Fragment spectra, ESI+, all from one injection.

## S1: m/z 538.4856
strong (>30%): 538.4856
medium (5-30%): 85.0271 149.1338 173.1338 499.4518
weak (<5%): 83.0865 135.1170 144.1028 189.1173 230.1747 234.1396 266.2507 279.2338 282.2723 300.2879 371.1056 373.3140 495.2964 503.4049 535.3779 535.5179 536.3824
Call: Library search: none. No formula scored well. Fragments with one fitting formula: 149.1338 C11H17+, 135.1170 C10H15+, 83.0865 C6H11+. tR 703 s.

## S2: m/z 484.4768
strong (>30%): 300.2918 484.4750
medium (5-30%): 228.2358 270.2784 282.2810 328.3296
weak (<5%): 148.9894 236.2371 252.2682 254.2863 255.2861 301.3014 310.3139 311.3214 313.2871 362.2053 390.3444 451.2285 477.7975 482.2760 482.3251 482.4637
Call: Tentative composition C30H62NO3+. This scan alone may not settle the call. tR 689 s.
Peak formulas, by exact mass: 484.4750 = C30H62NO3+ precursor; 300.2918 = C18H38NO2+; 282.2810 = C18H36NO+; 270.2784 = C17H36NO+; 254.2863 = C17H36N+; 252.2682 = C17H34N+; 236.2371 = C16H30N+

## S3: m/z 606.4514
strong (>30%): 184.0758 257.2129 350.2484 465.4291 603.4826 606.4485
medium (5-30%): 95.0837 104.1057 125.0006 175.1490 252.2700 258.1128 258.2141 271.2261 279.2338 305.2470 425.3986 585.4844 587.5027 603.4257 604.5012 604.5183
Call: Tentative composition C32H65NO7P+. Likely class: Glycerophospholipids. tR 709 s.
Peak formulas, by exact mass: 606.4485 = C32H65NO7P+ precursor; 465.4291 = C30H57O3+; 425.3986 = C27H53O3+; 350.2484 = C17H37NO4P+; 305.2470 = C20H33O2+; 279.2338 = C18H31O2+; 271.2261 = C16H31O3+; 257.2129 = C15H29O3+; 252.2700 = C17H34N+; 184.0758 = C12H10NO+; 175.1490 = C13H19+; 125.0006 = C2H6O4P+; 104.1057 = C5H14NO+

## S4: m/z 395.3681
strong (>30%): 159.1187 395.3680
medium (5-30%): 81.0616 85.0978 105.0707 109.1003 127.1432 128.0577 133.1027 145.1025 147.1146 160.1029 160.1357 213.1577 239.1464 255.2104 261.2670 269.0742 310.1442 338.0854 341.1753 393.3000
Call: Tentative composition C29H47+. This scan alone may not settle the call. tR 696 s.

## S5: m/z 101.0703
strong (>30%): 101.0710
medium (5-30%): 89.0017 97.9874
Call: Tentative composition C4H9N2O+. This scan alone may not settle the call. tR 699 s.

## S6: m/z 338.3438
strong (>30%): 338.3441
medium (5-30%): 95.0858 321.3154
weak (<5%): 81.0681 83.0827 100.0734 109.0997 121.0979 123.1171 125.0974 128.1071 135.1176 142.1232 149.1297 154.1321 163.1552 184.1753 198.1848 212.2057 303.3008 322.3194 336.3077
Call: Likely the lipid FA 22:1 amide (C22H43NO, [M+H]+). tR 691 s.
Peak formulas, by exact mass: 338.3441 = C22H44NO+ precursor; 321.3154 = C22H41O+ (NH3 lost); 198.1848 = C12H24NO+; 142.1232 = C8H16NO+; 135.1176 = C10H15+; 128.1071 = C7H14NO+; 125.0974 = C8H13O+; 123.1171 = C9H15+; 109.0997 = C8H13+; 95.0858 = C7H11+

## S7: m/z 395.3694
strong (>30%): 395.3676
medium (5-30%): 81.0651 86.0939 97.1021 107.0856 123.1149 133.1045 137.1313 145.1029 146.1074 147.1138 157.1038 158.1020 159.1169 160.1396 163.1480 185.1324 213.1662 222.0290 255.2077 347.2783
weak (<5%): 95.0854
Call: Tentative composition C29H47+. This scan alone may not settle the call. tR 694 s.

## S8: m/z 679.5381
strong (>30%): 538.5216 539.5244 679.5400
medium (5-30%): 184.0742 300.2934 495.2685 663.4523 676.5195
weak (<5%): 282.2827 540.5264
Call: Tentative composition C36H76N2O7P+. tR 697 s.
Peak formulas, by exact mass: 679.5400 = C36H76N2O7P+ precursor; 538.5216 = C34H68NO3+

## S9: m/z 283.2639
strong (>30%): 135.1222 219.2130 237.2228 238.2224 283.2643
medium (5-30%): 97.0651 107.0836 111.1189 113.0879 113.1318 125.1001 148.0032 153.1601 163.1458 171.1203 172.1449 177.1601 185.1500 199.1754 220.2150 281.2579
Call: Tentative composition C18H35O2+. Possibly formed in the source. tR 694 s.
Peak formulas, by exact mass: 283.2643 = C18H35O2+ precursor; 237.2228 = C16H29O+ (C2H6O lost); 219.2130 = C16H27+ (C2H8O2 lost); 113.1318 = C8H17+; 97.0651 = C6H9O+

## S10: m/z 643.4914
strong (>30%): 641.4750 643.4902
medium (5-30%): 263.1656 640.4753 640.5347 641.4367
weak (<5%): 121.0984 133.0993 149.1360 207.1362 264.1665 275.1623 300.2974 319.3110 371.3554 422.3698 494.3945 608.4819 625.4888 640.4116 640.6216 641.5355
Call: Tentative composition C38H68NaO6+. This scan alone may not settle the call. tR 696 s.

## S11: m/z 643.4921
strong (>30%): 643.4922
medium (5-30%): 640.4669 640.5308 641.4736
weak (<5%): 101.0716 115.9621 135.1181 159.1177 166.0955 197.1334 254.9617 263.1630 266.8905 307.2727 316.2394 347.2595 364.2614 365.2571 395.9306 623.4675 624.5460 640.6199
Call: Tentative composition C38H68NaO6+. This scan alone may not settle the call. tR 699 s.

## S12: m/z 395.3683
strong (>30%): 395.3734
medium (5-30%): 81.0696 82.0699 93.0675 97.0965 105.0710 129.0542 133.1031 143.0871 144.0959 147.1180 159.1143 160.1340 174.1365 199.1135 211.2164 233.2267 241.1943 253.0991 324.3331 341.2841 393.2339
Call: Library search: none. No formula scored well. tR 695 s.

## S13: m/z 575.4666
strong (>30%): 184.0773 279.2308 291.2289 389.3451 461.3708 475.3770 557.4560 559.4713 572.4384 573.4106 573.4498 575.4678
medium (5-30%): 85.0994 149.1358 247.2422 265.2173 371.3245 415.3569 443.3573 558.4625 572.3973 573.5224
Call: Tentative composition C36H63O5+. This scan alone may not settle the call. tR 693 s.

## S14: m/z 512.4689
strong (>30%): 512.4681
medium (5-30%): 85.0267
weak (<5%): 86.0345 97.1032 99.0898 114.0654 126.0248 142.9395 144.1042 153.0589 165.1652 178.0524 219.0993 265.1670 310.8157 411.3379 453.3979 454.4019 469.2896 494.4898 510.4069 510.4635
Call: Tentative composition C31H62NO4+. tR 697 s.

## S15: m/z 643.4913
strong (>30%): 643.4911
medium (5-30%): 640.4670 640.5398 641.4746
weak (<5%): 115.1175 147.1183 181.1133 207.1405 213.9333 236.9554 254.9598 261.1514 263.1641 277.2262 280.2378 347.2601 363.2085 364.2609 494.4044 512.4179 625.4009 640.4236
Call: Tentative composition C38H68NaO6+. This scan alone may not settle the call. tR 698 s.

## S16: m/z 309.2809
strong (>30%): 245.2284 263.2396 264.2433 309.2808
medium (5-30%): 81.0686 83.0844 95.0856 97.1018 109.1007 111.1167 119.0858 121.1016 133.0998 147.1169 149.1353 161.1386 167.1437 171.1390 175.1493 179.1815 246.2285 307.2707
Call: Ion C20H37O2+, likely [M+H]+ of C20H36O2; structure open. tR 703 s.
Peak formulas, by exact mass: 309.2808 = C20H37O2+ precursor; 263.2396 = C18H31O+ (C2H6O lost); 245.2284 = C18H29+ (C2H8O2 lost); 171.1390 = C10H19O2+; 167.1437 = C11H19O+; 147.1169 = C11H15+; 133.0998 = C10H13+; 121.1016 = C9H13+; 119.0858 = C9H11+; 111.1167 = C8H15+; 109.1007 = C8H13+; 97.1018 = C7H13+; 95.0856 = C7H11+; 83.0844 = C6H11+; 81.0686 = C6H9+

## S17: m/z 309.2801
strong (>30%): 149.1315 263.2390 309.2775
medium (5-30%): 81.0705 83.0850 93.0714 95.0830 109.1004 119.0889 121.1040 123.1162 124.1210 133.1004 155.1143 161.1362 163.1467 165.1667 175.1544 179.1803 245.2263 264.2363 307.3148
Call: Likely the lipid FA 18:2 ethyl ester (C20H36O2, [M+H]+). tR 701 s.
Peak formulas, by exact mass: 309.2775 = C20H37O2+ precursor; 263.2390 = C18H31O+ (C2H6O lost); 245.2263 = C18H29+ (C2H8O2 lost); 179.1803 = C13H23+; 163.1467 = C12H19+; 149.1315 = C11H17+; 133.1004 = C10H13+; 123.1162 = C9H15+; 109.1004 = C8H13+; 93.0714 = C7H9+; 83.0850 = C6H11+; 81.0705 = C6H9+

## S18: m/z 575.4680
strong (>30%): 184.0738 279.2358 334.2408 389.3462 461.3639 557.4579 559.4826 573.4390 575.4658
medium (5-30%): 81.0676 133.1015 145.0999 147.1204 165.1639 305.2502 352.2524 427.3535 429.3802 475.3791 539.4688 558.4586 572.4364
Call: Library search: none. No formula scored well. Losses from the precursor: H2O to 557.4579. Fragments with one fitting formula: 133.1015 C10H13+. tR 690 s.

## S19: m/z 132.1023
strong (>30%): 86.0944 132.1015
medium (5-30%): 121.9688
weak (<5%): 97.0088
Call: Tentative composition C6H14NO2+. This scan alone may not settle the call. tR 703 s.

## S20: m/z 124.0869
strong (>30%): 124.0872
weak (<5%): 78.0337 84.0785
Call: Tentative composition C6H10N3+. This scan alone may not settle the call. tR 707 s.

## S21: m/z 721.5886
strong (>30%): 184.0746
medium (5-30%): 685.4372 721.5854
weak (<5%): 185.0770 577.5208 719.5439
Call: Ion C39H82N2O7P+, likely [M+H]+ of C39H81N2O7P; structure open. This scan alone may not settle the call. tR 714 s.

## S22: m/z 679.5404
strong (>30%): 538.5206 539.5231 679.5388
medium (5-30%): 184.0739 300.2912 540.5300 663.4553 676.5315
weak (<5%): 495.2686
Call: Tentative composition C36H76N2O7P+. Likely class: Organic phosphoric acids and derivatives. tR 695 s.
Peak formulas, by exact mass: 679.5388 = C36H76N2O7P+ precursor; 538.5206 = C34H68NO3+; 300.2912 = C18H38NO2+; 184.0739 = C5H15NO4P+

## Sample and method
Organism: Mus musculus
Mass spectrometer: maXis
Health: obese no IgA
Strain: C57Bl/6
Method: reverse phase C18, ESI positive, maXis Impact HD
Antibiotics: none
Genotype: Iga knockout
Treatment: high-fat diet
Extract: ethanol-water (9:1)
Time: 11 months
Material: feces
Dataset: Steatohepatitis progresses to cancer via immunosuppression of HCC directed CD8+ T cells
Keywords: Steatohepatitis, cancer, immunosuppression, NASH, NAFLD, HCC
